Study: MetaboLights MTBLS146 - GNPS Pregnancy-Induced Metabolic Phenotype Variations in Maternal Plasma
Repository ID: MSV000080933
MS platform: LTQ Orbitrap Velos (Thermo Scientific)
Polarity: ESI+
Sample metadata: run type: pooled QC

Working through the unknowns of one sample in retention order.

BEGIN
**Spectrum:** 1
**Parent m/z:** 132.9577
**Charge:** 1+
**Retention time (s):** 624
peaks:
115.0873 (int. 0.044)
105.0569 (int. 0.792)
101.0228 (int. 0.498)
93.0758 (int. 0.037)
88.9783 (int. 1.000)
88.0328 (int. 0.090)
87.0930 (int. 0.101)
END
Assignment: Reads as inorganic or metal-containing ion. A better scan would help confirm this.

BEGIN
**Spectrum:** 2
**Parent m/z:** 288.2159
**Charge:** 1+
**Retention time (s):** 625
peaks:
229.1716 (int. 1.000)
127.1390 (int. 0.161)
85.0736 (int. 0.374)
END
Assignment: Ion formula probably C15H30NO4+. A better scan would help confirm this. Much of the strong signal is not assigned to this ion.

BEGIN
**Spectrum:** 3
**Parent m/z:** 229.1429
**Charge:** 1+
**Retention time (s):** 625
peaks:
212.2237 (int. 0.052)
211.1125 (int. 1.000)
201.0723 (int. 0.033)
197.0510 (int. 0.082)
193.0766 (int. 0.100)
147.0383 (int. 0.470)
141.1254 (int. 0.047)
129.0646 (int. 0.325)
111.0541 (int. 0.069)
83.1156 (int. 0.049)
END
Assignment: Ion formula probably C12H21O4+. A better scan would help confirm this. Much of the strong signal is not assigned to this ion.

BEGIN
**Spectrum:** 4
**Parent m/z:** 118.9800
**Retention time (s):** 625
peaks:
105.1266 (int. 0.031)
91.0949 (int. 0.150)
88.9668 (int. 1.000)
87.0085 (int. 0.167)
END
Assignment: Reads as inorganic or metal-containing ion. A better scan would help confirm this.

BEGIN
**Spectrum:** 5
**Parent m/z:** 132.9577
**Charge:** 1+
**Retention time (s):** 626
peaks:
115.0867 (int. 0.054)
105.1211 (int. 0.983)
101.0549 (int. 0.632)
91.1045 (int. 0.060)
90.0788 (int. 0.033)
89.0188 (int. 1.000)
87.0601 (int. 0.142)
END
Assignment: Reads as inorganic or metal-containing ion. A better scan would help confirm this.

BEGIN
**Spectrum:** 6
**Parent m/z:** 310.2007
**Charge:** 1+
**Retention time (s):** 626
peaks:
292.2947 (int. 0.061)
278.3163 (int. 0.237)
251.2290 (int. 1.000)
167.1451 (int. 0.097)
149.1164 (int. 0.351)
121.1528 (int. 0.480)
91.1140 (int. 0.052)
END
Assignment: Ion formula probably C15H29NNaO4+. This ion alone may not settle the call. Much of the strong signal is not assigned to this ion.

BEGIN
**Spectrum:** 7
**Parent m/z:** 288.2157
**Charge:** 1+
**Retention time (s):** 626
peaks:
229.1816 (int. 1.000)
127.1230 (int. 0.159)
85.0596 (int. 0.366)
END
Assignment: Ion formula probably C15H30NO4+. A better scan would help confirm this.
Assigned peaks: m/z 229.1816 C13H25O3+ loss of C2H5NO

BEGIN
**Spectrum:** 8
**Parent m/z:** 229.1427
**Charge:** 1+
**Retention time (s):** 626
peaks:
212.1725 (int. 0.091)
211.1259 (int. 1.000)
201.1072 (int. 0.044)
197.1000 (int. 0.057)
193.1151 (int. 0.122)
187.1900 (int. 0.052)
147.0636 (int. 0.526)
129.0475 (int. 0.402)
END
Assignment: Ion formula probably C12H21O4+. A better scan would help confirm this. Much of the strong signal is not assigned to this ion.

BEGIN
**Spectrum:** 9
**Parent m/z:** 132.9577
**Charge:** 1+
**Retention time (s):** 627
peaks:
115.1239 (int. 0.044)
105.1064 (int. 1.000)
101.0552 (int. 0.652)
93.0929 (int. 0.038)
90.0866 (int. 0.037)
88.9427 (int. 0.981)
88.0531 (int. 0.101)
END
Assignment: Reads as inorganic or metal-containing ion. A better scan would help confirm this.

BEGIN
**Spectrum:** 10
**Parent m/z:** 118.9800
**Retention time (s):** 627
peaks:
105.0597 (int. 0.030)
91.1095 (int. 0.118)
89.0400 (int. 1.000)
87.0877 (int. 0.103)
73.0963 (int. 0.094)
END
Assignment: Reads as inorganic or metal-containing ion. A better scan would help confirm this.

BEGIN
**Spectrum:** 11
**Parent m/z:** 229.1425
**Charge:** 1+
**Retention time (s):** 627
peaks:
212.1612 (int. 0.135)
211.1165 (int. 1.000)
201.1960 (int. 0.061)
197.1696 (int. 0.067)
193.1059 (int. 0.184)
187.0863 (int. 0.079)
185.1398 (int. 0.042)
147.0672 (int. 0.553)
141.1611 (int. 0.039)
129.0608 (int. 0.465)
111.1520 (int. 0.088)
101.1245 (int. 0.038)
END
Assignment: Composition C12H21O4+; not identified further. A better scan would help confirm this. Much of the strong signal is not assigned to this ion.

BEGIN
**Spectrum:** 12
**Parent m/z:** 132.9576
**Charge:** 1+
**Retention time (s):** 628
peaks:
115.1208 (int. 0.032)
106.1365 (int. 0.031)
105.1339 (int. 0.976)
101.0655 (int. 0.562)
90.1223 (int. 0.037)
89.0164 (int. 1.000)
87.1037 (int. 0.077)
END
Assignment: Reads as inorganic or metal-containing ion. A better scan would help confirm this.

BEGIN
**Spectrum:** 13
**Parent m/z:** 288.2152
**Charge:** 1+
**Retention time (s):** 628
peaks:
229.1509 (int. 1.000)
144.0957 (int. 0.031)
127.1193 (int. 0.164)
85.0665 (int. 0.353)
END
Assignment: Ion formula probably C15H30NO4+. A better scan would help confirm this. Much of the strong signal is not assigned to this ion.

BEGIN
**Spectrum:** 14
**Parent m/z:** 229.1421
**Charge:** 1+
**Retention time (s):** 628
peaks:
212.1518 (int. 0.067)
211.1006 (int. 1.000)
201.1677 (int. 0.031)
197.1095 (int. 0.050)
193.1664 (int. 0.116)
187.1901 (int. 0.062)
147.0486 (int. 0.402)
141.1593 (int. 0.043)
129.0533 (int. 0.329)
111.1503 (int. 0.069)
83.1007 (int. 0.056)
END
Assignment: Ion formula probably C12H21O4+. A better scan would help confirm this. Much of the strong signal is not assigned to this ion.

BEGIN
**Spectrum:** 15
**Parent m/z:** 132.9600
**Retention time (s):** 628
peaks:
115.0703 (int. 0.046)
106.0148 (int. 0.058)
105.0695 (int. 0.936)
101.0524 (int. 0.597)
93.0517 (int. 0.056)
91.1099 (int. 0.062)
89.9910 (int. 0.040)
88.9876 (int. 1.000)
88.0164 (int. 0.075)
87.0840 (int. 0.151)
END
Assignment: Reads as inorganic or metal-containing ion. A better scan would help confirm this.

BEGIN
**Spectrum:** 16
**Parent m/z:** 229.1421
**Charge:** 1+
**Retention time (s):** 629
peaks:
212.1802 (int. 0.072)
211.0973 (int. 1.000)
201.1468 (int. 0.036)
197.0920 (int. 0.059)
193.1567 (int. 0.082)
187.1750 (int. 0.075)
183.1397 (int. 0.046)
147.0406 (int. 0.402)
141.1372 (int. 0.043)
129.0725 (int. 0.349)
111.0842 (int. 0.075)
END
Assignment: Composition C12H21O4+; not identified further. A better scan would help confirm this. Much of the strong signal is not assigned to this ion.

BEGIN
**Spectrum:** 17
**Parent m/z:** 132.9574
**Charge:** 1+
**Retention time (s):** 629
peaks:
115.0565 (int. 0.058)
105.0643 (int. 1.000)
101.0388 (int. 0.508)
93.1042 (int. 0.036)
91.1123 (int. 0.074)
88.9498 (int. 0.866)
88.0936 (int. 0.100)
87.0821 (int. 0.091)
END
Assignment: Reads as inorganic or metal-containing ion. A better scan would help confirm this.

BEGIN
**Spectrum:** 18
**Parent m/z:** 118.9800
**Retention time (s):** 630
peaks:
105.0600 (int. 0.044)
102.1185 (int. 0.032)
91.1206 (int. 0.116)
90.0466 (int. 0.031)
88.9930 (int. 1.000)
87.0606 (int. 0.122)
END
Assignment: Reads as inorganic or metal-containing ion. A better scan would help confirm this.

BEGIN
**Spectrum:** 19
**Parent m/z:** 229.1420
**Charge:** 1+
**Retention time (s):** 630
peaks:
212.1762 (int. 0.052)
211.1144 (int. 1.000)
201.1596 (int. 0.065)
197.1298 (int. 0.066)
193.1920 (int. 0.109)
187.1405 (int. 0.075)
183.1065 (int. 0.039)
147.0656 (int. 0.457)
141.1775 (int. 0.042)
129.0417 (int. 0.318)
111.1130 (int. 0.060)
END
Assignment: Ion formula probably C12H21O4+. A better scan would help confirm this. Much of the strong signal is not assigned to this ion.
